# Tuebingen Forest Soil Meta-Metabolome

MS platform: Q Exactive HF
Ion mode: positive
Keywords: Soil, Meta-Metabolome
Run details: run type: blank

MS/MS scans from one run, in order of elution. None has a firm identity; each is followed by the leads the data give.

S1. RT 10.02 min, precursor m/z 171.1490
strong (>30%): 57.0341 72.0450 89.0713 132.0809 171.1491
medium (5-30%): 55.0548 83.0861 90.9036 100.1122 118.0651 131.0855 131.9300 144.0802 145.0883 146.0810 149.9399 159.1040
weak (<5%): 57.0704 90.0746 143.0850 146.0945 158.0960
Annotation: C9H19N2O+; most likely C9H18N2O as [M+H]+. No structure assigned.
Peak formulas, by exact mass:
- 55.0548 = C4H7+
- 57.0341 = C3H5O+
- 57.0704 = C4H9+
- 72.0450 = C3H6NO+
- 83.0861 = C6H11+
- 89.0713 = C3H9N2O+
- 100.1122 = C6H14N+
- 171.1491 = C9H19N2O+ precursor

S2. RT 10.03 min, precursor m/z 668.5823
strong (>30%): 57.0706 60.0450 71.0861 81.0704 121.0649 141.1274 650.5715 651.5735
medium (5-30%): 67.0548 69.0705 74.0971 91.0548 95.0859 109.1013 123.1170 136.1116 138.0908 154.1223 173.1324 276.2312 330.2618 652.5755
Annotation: Tentative composition C40H78NO6+.
Peak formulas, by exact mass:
- 57.0706 = C4H9+
- 60.0450 = C2H6NO+
- 67.0548 = C5H7+
- 69.0705 = C5H9+
- 71.0861 = C5H11+
- 74.0971 = C4H12N+
- 81.0704 = C6H9+
- 91.0548 = C7H7+
- 95.0859 = C7H11+
- 109.1013 = C8H13+
- 121.0649 = C8H9O+
- 123.1170 = C9H15+
- 136.1116 = C9H14N+
- 138.0908 = C8H12NO+
- 141.1274 = C9H17O+
- 154.1223 = C9H16NO+
- 173.1324 = C13H17+

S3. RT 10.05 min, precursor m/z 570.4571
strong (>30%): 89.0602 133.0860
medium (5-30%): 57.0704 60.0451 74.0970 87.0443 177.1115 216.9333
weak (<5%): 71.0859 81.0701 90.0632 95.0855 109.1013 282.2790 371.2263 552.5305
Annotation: Tentative composition C29H64NO9+. Class: Organooxygen compounds.
Possible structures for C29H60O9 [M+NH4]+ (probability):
- 0.19 CCCCCCCCCCCCCOCCOCCOCCOCCOCCOCCOCCOCCO
- 0.81 other
Peak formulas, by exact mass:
- 57.0704 = C4H9+
- 87.0443 = C4H7O2+
- 89.0602 = C4H9O2+
- 95.0855 = C7H11+
- 133.0860 = C6H13O3+

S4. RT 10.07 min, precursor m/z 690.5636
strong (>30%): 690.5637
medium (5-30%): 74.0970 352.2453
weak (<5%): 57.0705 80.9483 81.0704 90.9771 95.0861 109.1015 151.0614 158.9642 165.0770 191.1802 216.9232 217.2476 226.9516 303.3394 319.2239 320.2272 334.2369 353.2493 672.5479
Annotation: Tentative composition C40H77NNaO6+. This ion alone may not settle the call.

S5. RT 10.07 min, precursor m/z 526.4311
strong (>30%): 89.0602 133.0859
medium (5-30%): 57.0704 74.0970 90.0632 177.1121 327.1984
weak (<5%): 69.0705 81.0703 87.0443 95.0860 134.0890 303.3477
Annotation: Tentative composition C27H60NO8+.
Peak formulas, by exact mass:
- 57.0704 = C4H9+

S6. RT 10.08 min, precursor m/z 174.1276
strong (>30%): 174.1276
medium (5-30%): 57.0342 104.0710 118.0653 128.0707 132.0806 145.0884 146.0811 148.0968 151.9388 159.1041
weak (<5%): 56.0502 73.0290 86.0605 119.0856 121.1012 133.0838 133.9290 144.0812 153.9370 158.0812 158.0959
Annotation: Tentative composition C12H16N+.

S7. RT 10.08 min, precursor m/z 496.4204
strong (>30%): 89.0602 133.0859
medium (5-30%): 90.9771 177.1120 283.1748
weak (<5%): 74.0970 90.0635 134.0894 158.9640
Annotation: C26H58NO7+; most likely C26H54O7 as [M+NH4]+. No structure assigned.
Possible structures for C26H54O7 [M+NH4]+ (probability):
- 0.30 3,6,9,12,15,18-Hexaoxadotriacontan-1-ol, CCCCCCCCCCCCCCOCCOCCOCCOCCOCCOCCO
- 0.07 CCCCCCCCCCCCC(C)OCCOCCOCCOCCOCCOCCO (in silico)
- 0.63 other

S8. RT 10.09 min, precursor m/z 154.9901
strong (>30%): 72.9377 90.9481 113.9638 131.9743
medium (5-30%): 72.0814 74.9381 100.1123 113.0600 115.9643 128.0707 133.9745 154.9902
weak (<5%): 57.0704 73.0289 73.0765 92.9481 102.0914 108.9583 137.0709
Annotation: Probably not a sample metabolite as such: iron adduct ion, FeC4H7N2O+. A better scan would help confirm this.

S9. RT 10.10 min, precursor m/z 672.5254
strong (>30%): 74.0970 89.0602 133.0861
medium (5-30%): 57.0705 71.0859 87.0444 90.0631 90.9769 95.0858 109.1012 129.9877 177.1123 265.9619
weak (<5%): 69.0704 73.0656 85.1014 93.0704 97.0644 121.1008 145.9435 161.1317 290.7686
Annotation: Tentative composition C34H74NO11+. Class: Organooxygen compounds.
Peak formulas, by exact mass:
- 57.0705 = C4H9+
- 71.0859 = C5H11+
- 73.0656 = C4H9O+
- 87.0444 = C4H7O2+
- 89.0602 = C4H9O2+
- 93.0704 = C7H9+
- 95.0858 = C7H11+
- 109.1012 = C8H13+
- 133.0861 = C6H13O3+
- 177.1123 = C8H17O4+

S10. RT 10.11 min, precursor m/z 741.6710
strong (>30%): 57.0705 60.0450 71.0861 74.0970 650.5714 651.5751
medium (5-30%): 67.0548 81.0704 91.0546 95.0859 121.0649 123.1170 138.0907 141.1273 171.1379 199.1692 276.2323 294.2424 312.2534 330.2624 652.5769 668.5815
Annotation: By mass alone: 171.1379 C10H19O2+, 141.1273 C9H17O+, 123.1170 C9H15+, 121.0649 C8H9O+, 95.0859 C7H11+, 91.0546 C7H7+, 81.0704 C6H9+, 74.0970 C4H12N+, 71.0861 C5H11+, 67.0548 C5H7+.

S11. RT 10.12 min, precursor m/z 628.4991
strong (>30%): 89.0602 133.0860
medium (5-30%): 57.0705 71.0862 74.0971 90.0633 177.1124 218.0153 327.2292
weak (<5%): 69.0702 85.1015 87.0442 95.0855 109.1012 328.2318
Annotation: Tentatively CCCCCCCCCCCCCCOCCOCCOCCOCCOCCOCCOCCOCCOCCO or a related isomer (C32H66O10, [M+NH4]+). Class: Organooxygen compounds.
Possible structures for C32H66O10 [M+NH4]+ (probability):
- 0.50 CCCCCCCCCCCCCCOCCOCCOCCOCCOCCOCCOCCOCCOCCO
- 0.50 other
Peak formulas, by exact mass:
- 57.0705 = C4H9+
- 71.0862 = C5H11+
- 85.1015 = C6H13+
- 89.0602 = C4H9O2+
- 133.0860 = C6H13O3+
- 177.1124 = C8H17O4+

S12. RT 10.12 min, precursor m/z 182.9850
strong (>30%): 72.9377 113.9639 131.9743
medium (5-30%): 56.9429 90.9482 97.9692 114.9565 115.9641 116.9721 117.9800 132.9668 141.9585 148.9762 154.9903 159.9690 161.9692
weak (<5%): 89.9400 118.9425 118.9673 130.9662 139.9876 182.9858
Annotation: Reads as inorganic or metal-containing ion.

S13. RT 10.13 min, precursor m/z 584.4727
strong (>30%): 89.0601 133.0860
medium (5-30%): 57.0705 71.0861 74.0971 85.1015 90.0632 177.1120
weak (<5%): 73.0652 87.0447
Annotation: Tentatively CCCCCCCCCCCCCCOCCOCCOCCOCCOCCOCCOCCOCCO or a related isomer (C30H62O9, [M+NH4]+). Class: Organooxygen compounds.
Possible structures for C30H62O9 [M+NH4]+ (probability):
- 0.60 CCCCCCCCCCCCCCOCCOCCOCCOCCOCCOCCOCCOCCO
- 0.40 other
Peak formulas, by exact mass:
- 57.0705 = C4H9+
- 71.0861 = C5H11+
- 85.1015 = C6H13+
- 87.0447 = C4H7O2+
- 89.0601 = C4H9O2+
- 133.0860 = C6H13O3+
- 177.1120 = C8H17O4+

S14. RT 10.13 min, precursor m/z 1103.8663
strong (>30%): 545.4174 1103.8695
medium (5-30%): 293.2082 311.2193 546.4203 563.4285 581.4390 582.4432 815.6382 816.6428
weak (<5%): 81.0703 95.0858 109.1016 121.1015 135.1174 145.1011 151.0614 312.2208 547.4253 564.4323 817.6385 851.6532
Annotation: By mass alone: 151.0614 C6H7N4O+, 145.1011 C11H13+, 135.1174 C10H15+, 121.1015 C9H13+, 109.1016 C8H13+, 95.0858 C7H11+, 81.0703 C6H9+.

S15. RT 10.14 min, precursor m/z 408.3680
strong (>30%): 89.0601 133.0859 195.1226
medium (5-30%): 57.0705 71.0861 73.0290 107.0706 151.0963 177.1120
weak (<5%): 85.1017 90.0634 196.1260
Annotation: Tentatively 2-[2-[2-(2-tetradecoxyethoxy)ethoxy]ethoxy]ethanol, CCCCCCCCCCCCCCOCCOCCOCCOCCO or a related isomer (C22H46O5, [M+NH4]+). Class: Organooxygen compounds.
Possible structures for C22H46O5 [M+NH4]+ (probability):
- 0.64 2-[2-[2-(2-tetradecoxyethoxy)ethoxy]ethoxy]ethanol, CCCCCCCCCCCCCCOCCOCCOCCOCCO
- 0.36 other
Peak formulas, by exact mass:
- 57.0705 = C4H9+
- 71.0861 = C5H11+
- 73.0290 = C3H5O2+
- 107.0706 = C4H11O3+
- 151.0963 = C6H15O4+
- 195.1226 = C8H19O5+

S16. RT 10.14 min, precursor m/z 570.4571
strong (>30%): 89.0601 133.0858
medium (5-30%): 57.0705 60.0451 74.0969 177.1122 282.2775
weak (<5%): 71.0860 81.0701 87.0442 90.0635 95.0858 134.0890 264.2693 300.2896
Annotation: Tentative composition C29H64NO9+. Class: Organooxygen compounds.
Possible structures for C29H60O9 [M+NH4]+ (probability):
- 0.19 CCCCCCCCCCCCCOCCOCCOCCOCCOCCOCCOCCOCCO
- 0.81 other
Peak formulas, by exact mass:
- 57.0705 = C4H9+
- 71.0860 = C5H11+
- 87.0442 = C4H7O2+
- 89.0601 = C4H9O2+
- 133.0858 = C6H13O3+
- 177.1122 = C8H17O4+

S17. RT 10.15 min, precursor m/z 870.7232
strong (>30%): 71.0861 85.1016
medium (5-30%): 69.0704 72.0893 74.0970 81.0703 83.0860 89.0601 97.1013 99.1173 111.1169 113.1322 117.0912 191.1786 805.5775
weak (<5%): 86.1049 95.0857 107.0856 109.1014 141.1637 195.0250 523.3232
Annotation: By mass alone: 117.0912 C6H13O2+, 111.1169 C8H15+, 99.1173 C7H15+, 97.1013 C7H13+, 89.0601 C4H9O2+, 85.1016 C6H13+, 83.0860 C6H11+, 81.0703 C6H9+, 74.0970 C4H12N+, 71.0861 C5H11+, 69.0704 C5H9+.

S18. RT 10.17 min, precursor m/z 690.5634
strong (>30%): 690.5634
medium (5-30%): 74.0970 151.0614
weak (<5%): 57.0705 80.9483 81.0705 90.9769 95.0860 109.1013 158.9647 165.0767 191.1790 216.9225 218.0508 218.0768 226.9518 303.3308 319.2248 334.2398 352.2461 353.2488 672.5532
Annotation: Tentative composition C40H77NNaO6+. This ion alone may not settle the call.
Peak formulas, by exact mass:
- 57.0705 = C4H9+
- 74.0970 = C4H12N+
- 81.0705 = C6H9+
- 95.0860 = C7H11+
- 109.1013 = C8H13+
- 151.0614 = C5H11O5+
- 165.0767 = C6H13O5+
- 191.1790 = C14H23+
- 319.2248 = C18H32NaO3+
- 352.2461 = C18H35NNaO4+
- 690.5634 = C40H77NNaO6+ precursor

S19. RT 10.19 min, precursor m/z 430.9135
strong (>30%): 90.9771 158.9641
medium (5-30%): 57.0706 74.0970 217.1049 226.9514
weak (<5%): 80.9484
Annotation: Probably not a sample metabolite as such: salt cluster ion, C6H6O12Na7+.

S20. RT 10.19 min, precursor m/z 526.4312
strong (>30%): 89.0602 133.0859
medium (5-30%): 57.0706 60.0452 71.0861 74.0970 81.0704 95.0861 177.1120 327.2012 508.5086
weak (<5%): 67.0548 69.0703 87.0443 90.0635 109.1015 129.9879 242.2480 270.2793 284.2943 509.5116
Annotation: Tentative composition C27H60NO8+.
Possible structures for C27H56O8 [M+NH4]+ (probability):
- 0.24 CCCCCCCCCCCCCOCCOCCOCCOCCOCCOCCOCCO
- 0.03 CC(C)CCCCCCCCCCOCCOCCOCCOCCOCCOCCOCCO
- 0.03 CCCCCCCCCCCC(C)OCCOCCOCCOCCOCCOCCOCCO (in silico)
- 0.70 other
Peak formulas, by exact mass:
- 57.0706 = C4H9+
- 71.0861 = C5H11+
- 81.0704 = C6H9+
- 87.0443 = C4H7O2+
- 95.0861 = C7H11+

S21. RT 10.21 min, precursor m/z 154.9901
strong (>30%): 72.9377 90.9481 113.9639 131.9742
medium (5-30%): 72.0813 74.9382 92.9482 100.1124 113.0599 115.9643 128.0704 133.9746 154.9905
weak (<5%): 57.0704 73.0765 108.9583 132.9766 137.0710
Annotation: Reads as inorganic or metal-containing ion. A better scan would help confirm this.

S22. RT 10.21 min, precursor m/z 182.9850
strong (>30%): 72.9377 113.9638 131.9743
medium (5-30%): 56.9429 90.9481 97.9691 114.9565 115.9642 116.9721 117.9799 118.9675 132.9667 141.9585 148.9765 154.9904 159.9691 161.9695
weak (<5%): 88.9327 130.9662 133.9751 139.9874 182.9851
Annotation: Reads as inorganic or metal-containing ion.
